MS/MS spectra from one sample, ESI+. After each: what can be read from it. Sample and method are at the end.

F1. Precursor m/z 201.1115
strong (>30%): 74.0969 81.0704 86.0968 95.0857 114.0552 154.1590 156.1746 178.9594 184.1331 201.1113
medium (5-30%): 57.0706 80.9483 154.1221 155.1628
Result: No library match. No confident formula. Small ions: 95.0857 C7H11+, 81.0704 C6H9+. Retention 7.8 min.

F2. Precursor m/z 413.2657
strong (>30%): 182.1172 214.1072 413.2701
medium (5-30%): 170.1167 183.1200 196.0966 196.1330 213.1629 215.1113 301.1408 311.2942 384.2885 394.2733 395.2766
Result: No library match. No confident formula. Retention 8.0 min.

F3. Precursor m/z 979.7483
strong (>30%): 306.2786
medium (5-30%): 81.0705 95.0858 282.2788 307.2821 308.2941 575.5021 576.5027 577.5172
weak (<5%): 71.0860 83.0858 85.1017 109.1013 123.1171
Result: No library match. No confident formula. Small ions: 95.0858 C7H11+, 81.0705 C6H9+. Retention 8.3 min.

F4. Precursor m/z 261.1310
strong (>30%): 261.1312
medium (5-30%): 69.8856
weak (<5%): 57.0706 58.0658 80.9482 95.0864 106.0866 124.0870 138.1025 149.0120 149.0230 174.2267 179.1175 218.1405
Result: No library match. No confident formula. Small ions: 138.1025 C7H12N3+, 124.0870 C6H10N3+, 106.0866 C4H12NO2+. Retention 9.1 min.

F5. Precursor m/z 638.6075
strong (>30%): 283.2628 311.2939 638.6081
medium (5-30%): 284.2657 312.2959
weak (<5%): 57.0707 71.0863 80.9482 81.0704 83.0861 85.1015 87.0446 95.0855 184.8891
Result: Ion formula C40H80NO4+; adduct and structure open. Retention 9.1 min.

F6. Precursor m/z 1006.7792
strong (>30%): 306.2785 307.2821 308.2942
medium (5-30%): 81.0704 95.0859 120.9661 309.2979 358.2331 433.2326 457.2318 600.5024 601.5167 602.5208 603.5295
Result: Ion formula probably C59H109NO9P+. Retention 9.5 min.

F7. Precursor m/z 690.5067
strong (>30%): 57.0706 [C4H9+] 81.0703 [C6H9+] 95.0860 [C7H11+] 575.5019
medium (5-30%): 67.0548 [C5H7+] 69.0704 [C5H9+] 71.0861 [C5H11+] 83.0859 [C6H11+] 85.1016 [C6H13+] 109.1010 [C8H13+] 123.1169 [C9H15+] 133.0856 155.0100 [C3H8O5P+] 576.5097
Result: Ion formula C37H73NO8P+; adduct and structure open. Likely class: Glycerophospholipids. Retention 9.6 min.

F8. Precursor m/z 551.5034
strong (>30%): 57.0706 [C4H9+] 71.0861 [C5H11+] 85.1016 [C6H13+] 95.0859 [C7H11+] 551.5031 [precursor]
medium (5-30%): 67.0548 [C5H7+] 69.0704 [C5H9+] 81.0703 [C6H9+] 83.0861 [C6H11+] 97.1013 [C7H13+] 109.1014 [C8H13+] 123.1168 [C9H15+] 239.2365 [C16H31O+] 298.3459
Result: Ion formula probably C35H67O4+. Retention 9.7 min.

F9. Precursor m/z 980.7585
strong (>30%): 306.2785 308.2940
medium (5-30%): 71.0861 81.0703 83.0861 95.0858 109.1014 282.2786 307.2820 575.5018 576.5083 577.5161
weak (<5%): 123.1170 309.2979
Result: Ion formula probably C57H105NO9P+. The selected precursor is its M+2 isotope peak. Retention 9.7 min.

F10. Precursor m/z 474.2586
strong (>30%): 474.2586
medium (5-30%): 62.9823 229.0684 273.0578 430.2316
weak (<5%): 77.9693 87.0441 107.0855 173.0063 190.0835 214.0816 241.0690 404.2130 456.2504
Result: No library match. No confident formula. Small ions: 107.0855 C8H11+, 87.0441 C4H7O2+. Retention 9.8 min.

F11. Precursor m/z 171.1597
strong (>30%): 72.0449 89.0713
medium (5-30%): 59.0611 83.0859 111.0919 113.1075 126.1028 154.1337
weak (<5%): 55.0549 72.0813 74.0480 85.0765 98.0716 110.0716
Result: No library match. No confident formula. Small ions: 154.1337 C8H16N3+, 126.1028 C6H12N3+, 113.1075 C6H13N2+, 111.0919 C6H11N2+. Retention 10.2 min.

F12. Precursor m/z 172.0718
strong (>30%): 72.0449 [C3H6NO+] 89.0713 [C3H9N2O+ (loss of C3HNO2)]
medium (5-30%): 59.0611 [C2H7N2+] 73.0401 [C2H5N2O+ (loss of C4H5NO2)] 74.0480 83.0859 85.0764 [C4H9N2+ (loss of C2HNO3)] 86.0968 113.1075 126.0915 126.1026 132.0556 146.0710 154.1337
Result: C6H10N3O3+; most likely C6H9N3O3 as [M+H]+. No structure assigned. Retention 11.0 min.
Structure candidates for C6H9N3O3 [M+H]+, most likely first: 6-diazo-5-oxo-L-norleucine, [N-]=[N+]=CC(=O)CCC(N)C(=O)O, p=12% | none of these, p=88%

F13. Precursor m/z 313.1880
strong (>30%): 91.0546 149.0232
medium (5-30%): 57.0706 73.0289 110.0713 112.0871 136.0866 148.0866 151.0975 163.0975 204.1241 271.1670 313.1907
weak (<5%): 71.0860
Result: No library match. No confident formula. Small ions: 136.0866 C7H10N3+, 112.0871 C5H10N3+, 110.0713 C5H8N3+, 91.0546 C7H7+, 73.0289 C3H5O2+. Often a marker: 91.0546 (benzyl or tropylium); isomers are possible. Retention 11.1 min.

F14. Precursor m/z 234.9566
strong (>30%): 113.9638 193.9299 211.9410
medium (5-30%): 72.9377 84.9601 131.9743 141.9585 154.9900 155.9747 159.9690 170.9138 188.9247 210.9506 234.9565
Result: Reads as inorganic or metal-containing ion. Retention 12.4 min.

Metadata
Acquired on: Q Exactive
Study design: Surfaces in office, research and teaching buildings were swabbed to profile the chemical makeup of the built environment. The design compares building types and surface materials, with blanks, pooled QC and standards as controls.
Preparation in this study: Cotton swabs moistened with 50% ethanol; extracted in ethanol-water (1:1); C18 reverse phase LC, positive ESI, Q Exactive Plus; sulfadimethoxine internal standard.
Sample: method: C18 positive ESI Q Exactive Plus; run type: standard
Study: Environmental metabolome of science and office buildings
